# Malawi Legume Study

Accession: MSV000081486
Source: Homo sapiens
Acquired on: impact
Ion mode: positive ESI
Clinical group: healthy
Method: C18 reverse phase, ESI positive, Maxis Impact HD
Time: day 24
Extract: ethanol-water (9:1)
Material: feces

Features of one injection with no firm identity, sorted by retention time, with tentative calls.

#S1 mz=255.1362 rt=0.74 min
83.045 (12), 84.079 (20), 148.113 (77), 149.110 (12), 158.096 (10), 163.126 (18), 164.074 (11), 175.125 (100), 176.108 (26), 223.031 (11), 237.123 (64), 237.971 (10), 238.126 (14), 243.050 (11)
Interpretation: Composition C12H19N2O4+; not identified further. A better scan would help confirm this.

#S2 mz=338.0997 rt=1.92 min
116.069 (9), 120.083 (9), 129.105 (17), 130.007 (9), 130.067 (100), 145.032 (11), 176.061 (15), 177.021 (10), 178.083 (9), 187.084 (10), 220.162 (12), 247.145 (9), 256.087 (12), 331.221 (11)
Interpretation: Formula candidates: C15H17FN3O3S+ (score 0.89, explains 72%). If right, neutral C15H16FN3O3S, [M+H]+. Under C15H17FN3O3S+: peaks explained: 256.087 C14H11FN3O+, 176.061 C9H7FN3+, 145.032 C6H9O2S+, 130.067 C6H9FNO+, 130.007 C3H4N3OS+, 120.083 C5H11FNO+. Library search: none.

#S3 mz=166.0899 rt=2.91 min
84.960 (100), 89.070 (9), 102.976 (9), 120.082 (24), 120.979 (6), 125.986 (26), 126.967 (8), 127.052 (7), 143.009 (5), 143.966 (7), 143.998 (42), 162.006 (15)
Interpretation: Formula: undetermined. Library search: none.

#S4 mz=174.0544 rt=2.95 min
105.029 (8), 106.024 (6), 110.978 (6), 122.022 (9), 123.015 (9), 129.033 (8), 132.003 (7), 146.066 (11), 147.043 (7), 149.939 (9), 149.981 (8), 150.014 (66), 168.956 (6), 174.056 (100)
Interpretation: Mass differences fit HCN to 147.043, CH3NO to 129.033. Formula: undetermined. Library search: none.

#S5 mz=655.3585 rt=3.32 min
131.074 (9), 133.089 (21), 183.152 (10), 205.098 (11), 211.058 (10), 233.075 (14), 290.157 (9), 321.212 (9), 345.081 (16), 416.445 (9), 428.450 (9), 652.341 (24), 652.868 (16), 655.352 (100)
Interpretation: Formula: undetermined. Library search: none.

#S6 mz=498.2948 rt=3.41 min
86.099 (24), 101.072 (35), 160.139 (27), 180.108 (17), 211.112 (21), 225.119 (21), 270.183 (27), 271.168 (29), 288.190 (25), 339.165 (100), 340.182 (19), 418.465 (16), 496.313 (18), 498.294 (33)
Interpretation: Fragments with one fitting formula: 101.072 C4H9N2O+. Formula: undetermined. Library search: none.

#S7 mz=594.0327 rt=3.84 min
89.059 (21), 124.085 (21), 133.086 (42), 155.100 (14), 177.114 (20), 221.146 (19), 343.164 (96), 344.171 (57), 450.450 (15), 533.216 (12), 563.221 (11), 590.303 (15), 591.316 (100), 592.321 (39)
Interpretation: Fragments with one fitting formula: 89.059 C4H9O2+. Commonly read as 89.059 (polyethylene glycol unit), though other structures fit. Formula: undetermined. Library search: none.

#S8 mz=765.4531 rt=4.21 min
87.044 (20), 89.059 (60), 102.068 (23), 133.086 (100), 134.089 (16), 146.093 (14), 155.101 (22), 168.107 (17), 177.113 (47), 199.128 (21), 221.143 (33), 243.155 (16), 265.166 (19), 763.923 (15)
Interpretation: Fragments with one fitting formula: 89.059 C4H9O2+, 87.044 C4H7O2+. Commonly read as 89.059 (polyethylene glycol unit), though other structures fit. Formula: undetermined. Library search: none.

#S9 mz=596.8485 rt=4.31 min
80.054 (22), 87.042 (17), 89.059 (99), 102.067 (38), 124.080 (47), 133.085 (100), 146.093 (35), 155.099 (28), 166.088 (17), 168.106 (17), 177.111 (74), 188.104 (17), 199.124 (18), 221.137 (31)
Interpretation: Fragments with one fitting formula: 89.059 C4H9O2+. Commonly read as 89.059 (polyethylene glycol unit), though other structures fit. Formula: undetermined. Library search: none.

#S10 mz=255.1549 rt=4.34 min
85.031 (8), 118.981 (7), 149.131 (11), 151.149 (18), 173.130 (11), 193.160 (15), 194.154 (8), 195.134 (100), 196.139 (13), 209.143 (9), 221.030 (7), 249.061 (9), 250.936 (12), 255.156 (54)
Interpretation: Composition C12H24NaO4+; not identified further. A better scan would help confirm this.

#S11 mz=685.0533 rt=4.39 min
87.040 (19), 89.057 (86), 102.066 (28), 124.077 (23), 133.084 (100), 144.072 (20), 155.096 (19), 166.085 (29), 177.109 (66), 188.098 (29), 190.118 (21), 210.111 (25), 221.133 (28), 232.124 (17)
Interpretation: Formula: undetermined. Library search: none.

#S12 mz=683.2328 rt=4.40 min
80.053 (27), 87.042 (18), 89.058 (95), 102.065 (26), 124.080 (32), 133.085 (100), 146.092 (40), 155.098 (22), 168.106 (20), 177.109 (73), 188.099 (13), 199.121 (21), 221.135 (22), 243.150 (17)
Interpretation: Fragments with one fitting formula: 146.092 C5H12N3O2+, 102.065 C3H8N3O+. Formula: undetermined. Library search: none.

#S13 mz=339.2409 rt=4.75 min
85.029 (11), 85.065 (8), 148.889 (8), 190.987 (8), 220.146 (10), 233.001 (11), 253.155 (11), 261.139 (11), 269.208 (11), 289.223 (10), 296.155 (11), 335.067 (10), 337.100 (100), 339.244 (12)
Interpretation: Fragments with one fitting formula: 85.029 C4H5O2+. Formula: undetermined. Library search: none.
